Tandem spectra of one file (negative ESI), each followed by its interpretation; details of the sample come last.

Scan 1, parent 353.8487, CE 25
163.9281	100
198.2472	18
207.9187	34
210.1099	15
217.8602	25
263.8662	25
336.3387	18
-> Reads as inorganic or metal-containing ion. A better scan would help confirm this. Confidence 0.78. Retention 0.2 min.

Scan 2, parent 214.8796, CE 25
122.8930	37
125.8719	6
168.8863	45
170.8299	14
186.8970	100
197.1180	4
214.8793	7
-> Reads as inorganic or metal-containing ion. Confidence 0.80. Retention 0.2 min.

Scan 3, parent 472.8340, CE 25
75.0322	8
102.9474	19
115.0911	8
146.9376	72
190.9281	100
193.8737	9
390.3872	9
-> Reads as inorganic or metal-containing ion. A better scan would help confirm this. Confidence 0.78. Retention 0.2 min.

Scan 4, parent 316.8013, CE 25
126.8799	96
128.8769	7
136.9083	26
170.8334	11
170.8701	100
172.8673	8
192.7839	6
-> Reads as inorganic or metal-containing ion. Confidence 0.80. Retention 0.2 min.

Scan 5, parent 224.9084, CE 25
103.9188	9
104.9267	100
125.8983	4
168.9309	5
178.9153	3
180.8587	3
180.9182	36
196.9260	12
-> Reads as inorganic or metal-containing ion. Confidence 0.80. Retention 0.2 min.

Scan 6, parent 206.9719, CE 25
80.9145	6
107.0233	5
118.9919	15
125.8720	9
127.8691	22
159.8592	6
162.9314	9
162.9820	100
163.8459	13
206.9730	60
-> Reads as inorganic or metal-containing ion. Confidence 0.80. Retention 0.2 min.

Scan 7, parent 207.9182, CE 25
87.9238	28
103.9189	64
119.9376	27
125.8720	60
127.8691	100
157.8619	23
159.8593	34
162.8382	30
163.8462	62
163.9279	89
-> Reads as inorganic or metal-containing ion. Confidence 0.80. Retention 0.2 min.

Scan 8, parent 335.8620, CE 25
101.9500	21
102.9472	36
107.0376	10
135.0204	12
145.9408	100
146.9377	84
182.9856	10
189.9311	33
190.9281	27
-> Reads as inorganic or metal-containing ion. Confidence 0.80. Retention 0.2 min.

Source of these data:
Species: Homo sapiens
MS platform: Thermo Q Exactive Orbitrap
Sample metadata: blank injection
Sample metadata: extract: methanol-chloroform lipid extraction; strain: RCC4; medium: DMEM with 10% fetal bovine serum; method: negative ion mode; genotype: control shRNA (shNC); material: renal cancer cells
Project: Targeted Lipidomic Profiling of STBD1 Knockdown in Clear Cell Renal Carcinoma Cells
